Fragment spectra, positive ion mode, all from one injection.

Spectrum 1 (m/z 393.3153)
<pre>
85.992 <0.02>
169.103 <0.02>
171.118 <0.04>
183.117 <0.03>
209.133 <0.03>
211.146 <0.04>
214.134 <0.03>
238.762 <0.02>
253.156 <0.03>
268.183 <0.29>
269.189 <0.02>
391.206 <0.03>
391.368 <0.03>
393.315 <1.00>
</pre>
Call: Tentative composition C28H41O+. This scan alone may not settle the call. Observed at 12.5 min.

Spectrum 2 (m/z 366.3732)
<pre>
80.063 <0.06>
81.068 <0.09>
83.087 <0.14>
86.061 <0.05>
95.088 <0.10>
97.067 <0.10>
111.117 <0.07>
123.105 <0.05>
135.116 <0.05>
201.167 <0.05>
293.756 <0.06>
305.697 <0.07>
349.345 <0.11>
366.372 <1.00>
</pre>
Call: The ion is C24H48NO+. This scan alone may not settle the call. Observed at 12.4 min.

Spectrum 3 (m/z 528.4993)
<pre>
238.253 <0.06> = C16H32N+
240.235 <0.02>
252.269 <0.06> = C17H34N+
256.266 <0.05>
266.286 <0.03>
270.280 <0.10> = C17H36NO+
284.297 <0.03>
288.287 <0.02>
492.480 <0.10>
493.482 <0.03>
510.487 <0.31> = C32H64NO3+ (loss of H2O)
511.491 <0.14>
512.493 <0.02>
528.498 <1.00> = C32H66NO4+ (precursor)
</pre>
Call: C32H66NO4+; most likely C32H65NO4 as [M+H]+. No structure assigned. This scan alone may not settle the call. (p = 0.80). Observed at 12.4 min.

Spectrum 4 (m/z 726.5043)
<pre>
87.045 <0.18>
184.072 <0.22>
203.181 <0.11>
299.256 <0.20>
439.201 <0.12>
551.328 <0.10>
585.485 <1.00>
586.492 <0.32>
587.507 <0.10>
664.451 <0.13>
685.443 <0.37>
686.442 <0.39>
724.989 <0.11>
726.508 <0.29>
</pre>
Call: Tentative composition C40H73NO8P+. Observed at 12.5 min.

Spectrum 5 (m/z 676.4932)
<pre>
81.069 <0.08> = C6H9+
87.043 <0.08>
184.069 <0.08>
268.264 <0.10> = C17H34NO+
280.263 <0.10> = C18H34NO+
439.200 <0.09>
533.254 <0.09>
535.471 <1.00> = C34H63O4+
536.483 <0.42>
663.455 <0.13>
673.458 <0.19>
673.503 <0.13>
673.534 <0.11>
676.494 <0.30> = C36H71NO8P+ (precursor)
</pre>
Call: Tentative composition C36H71NO8P+. This scan alone may not settle the call. (p = 0.80). Observed at 12.4 min.

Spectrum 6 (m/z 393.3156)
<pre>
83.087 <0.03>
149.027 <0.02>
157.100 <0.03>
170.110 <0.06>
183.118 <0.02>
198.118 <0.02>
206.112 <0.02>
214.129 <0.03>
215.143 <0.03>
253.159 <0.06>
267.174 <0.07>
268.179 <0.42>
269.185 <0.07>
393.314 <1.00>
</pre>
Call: Tentative composition C28H41O+. This scan alone may not settle the call. Observed at 12.5 min.

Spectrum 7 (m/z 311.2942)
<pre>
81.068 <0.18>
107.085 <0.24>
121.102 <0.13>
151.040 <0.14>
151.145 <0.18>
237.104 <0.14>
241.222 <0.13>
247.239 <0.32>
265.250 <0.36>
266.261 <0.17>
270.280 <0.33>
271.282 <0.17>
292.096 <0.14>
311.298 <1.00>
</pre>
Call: Low-mass fragments fit 107.085 C8H11+. No confident formula. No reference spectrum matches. Observed at 12.4 min.

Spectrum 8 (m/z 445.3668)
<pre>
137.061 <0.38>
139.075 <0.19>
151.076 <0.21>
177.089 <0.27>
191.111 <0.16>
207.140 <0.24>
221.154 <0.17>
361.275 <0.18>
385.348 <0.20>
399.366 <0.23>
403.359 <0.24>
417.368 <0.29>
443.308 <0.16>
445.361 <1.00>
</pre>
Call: No confident formula. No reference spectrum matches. Observed at 12.5 min.

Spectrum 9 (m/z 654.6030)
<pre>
119.086 <0.04> = C9H11+
250.248 <0.06>
262.253 <0.23> = C18H32N+
263.250 <0.07>
280.263 <0.30> = C18H34NO+
281.263 <0.06>
298.275 <0.18> = C18H36NO2+
510.458 <0.32>
511.467 <0.07>
618.583 <0.10> = C40H76NO3+ (loss of 2 H2O)
636.593 <0.40> = C40H78NO4+ (loss of H2O)
637.594 <0.11>
651.479 <0.09>
654.603 <1.00> = C40H80NO5+ (precursor)
</pre>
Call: C40H80NO5+; most likely C40H79NO5 as [M+H]+. No structure assigned. Likely class: Sphingolipids. (p = 0.97). Observed at 12.4 min.

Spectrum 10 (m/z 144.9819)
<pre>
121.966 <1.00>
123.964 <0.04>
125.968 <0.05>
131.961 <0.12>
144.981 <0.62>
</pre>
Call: Reads as inorganic or metal-containing ion. (p = 0.80). Observed at 12.5 min.

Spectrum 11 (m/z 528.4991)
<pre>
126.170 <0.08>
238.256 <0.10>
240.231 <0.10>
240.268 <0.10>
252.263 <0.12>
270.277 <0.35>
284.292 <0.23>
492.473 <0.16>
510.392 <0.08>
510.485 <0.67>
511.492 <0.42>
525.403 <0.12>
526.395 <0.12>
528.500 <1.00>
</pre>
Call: The ion is C32H66NO4+. Observed at 12.4 min.

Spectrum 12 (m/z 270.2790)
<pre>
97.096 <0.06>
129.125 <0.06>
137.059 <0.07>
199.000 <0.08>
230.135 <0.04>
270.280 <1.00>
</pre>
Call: Tentative composition C17H36NO+. Observed at 12.4 min.

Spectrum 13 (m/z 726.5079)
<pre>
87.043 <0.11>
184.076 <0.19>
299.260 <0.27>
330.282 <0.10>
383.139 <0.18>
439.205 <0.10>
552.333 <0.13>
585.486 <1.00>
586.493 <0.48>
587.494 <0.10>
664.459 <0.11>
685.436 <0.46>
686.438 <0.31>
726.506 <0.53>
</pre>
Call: Tentative composition C40H73NO8P+. Observed at 12.5 min.

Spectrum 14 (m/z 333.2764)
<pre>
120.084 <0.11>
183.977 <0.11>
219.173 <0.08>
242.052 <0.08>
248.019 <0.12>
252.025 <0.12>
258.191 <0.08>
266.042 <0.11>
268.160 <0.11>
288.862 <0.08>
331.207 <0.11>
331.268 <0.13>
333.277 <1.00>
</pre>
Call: The ion is C20H38NaO2+. Another ion of the same compound would help confirm this. Observed at 12.3 min.

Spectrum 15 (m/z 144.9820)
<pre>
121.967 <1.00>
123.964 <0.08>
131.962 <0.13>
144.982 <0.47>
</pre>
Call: Reads as inorganic or metal-containing ion. (p = 0.80). Observed at 12.5 min.

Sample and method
Source: Mus musculus
Mass spectrometer: Bruker impact HD (Q-TOF)
Study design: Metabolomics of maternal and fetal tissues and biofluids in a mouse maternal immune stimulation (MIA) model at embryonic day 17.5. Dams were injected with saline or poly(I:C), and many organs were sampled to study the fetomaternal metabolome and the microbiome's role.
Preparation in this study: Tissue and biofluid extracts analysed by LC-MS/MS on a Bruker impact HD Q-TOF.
Sample metadata: time: embryonic day 17.5
Data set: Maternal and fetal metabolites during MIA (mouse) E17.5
